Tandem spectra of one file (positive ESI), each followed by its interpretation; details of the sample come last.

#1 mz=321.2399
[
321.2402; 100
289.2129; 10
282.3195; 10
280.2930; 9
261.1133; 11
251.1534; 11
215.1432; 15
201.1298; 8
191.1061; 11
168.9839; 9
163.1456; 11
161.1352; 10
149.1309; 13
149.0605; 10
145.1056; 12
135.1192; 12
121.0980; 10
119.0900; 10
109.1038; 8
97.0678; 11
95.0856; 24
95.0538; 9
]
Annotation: Ion formula probably C18H34NaO3+. Eluted at 6.8 min.

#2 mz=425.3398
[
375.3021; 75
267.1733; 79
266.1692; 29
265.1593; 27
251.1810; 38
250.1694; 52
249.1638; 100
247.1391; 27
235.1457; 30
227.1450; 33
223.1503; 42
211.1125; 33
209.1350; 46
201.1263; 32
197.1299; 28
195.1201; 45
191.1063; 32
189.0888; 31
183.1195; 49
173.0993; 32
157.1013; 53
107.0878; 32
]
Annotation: Ion formula probably C29H45O2+. Eluted at 7.5 min.

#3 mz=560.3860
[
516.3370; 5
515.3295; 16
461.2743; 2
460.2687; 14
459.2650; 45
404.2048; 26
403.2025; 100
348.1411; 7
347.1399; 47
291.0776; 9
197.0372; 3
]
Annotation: Precursor loses C2H7N to 515.3295. Ranked ion formulas (unconfirmed): C33H55NO4P+ (68% of fragment height). Eluted at 8.2 min.

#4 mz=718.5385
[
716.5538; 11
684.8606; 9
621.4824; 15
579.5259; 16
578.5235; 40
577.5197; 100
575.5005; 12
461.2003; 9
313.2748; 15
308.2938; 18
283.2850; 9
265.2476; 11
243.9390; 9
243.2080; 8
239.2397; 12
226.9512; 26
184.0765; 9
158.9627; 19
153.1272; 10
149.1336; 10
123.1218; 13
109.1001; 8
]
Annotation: Ion formula C39H77NO8P+; adduct and structure open. Eluted at 12.3 min.

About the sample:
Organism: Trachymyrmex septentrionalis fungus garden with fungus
Mass spectrometer: maXis
Material: fungus garden
Strain: JKS1884
Method: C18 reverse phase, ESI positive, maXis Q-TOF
Extract: dichloromethane-methanol 2:1
Study: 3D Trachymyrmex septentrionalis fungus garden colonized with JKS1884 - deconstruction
